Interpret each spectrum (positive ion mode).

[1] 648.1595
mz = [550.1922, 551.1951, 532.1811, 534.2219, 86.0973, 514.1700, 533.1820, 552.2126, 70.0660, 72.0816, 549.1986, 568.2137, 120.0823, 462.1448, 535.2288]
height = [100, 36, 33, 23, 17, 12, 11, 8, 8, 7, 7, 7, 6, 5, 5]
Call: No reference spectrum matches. No formula scored well. Fragments with one fitting formula: 86.0973 C5H12N+, 72.0816 C4H10N+, 70.0660 C4H8N+. Often a marker: 86.0973 (leucine or isoleucine immonium); isomers are possible. Observed at 3.0 min.

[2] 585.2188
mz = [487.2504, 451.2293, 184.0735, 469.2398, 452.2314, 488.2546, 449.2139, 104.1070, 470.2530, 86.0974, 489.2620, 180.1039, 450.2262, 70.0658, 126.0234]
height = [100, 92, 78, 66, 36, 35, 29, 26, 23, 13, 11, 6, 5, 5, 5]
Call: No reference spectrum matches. No formula scored well. Fragments with one fitting formula: 104.1070 C5H14NO+, 86.0974 C5H12N+. Often a marker: 104.1070 (choline); isomers are possible. Observed at 4.5 min.

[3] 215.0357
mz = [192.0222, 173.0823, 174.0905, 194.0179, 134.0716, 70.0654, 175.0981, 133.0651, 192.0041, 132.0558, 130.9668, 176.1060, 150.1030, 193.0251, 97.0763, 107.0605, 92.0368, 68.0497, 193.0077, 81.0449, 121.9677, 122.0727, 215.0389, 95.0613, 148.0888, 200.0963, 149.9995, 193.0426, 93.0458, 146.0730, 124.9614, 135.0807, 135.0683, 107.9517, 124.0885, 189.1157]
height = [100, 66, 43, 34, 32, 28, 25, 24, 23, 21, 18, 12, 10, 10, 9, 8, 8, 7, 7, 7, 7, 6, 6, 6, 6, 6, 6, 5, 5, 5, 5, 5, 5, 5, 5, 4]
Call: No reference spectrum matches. No formula scored well. Fragments with one fitting formula: 95.0613 C5H7N2+. Observed at 7.2 min.

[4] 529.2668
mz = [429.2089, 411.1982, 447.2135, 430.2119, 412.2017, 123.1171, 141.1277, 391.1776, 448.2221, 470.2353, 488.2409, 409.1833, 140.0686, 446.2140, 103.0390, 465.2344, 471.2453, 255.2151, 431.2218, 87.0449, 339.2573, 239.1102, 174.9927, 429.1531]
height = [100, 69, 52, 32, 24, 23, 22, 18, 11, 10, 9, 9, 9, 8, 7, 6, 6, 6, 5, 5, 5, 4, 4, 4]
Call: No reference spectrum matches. No formula scored well. Fragments with one fitting formula: 123.1171 C9H15+, 103.0390 C4H7O3+, 87.0449 C4H7O2+. Observed at 4.8 min.

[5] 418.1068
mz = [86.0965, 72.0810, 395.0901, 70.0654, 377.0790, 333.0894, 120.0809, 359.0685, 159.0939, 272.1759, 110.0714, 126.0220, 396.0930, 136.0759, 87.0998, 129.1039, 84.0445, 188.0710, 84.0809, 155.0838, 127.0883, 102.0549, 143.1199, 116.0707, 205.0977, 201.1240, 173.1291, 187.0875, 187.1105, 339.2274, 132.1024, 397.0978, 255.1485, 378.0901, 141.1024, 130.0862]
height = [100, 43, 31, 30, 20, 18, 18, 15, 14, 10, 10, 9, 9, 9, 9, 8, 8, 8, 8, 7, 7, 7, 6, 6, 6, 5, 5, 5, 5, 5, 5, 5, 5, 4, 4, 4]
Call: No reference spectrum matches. No formula scored well. Fragments with one fitting formula: 120.0809 C8H10N+, 116.0707 C5H10NO2+, 102.0549 C4H8NO2+, 86.0965 C5H12N+, 84.0809 C5H10N+, 84.0445 C4H6NO+, 72.0810 C4H10N+, 70.0654 C4H8N+. Often a marker: 120.0809 (phenylalanine immonium), 86.0965 (leucine or isoleucine immonium), 70.0654 (proline immonium); isomers are possible. Observed at 2.5 min.

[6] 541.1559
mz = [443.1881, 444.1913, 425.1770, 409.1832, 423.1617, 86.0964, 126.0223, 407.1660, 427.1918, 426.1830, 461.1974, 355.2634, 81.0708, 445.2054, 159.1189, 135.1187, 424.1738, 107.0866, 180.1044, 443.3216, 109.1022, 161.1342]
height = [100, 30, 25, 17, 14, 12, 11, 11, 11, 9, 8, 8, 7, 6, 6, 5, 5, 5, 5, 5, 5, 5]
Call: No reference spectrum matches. No formula scored well. Fragments with one fitting formula: 107.0866 C8H11+, 86.0964 C5H12N+, 81.0708 C6H9+. Observed at 3.7 min.

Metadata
Species: Mus musculus
MS platform: Q-Exactive
Preparation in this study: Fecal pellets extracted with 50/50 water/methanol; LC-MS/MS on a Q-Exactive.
Cage: 4
Genotype: LDLR knockout
Setting: On counter
Extract: 50/50 water/methanol
Time: collection 8
Latitude and longitude as deposited: 32.84 N, 117.26 W
Treatment: room air control
Dose: 8 weeks
Material: feces
Medium: high-fat diet
Dataset: Mouse Fecal Metabolites
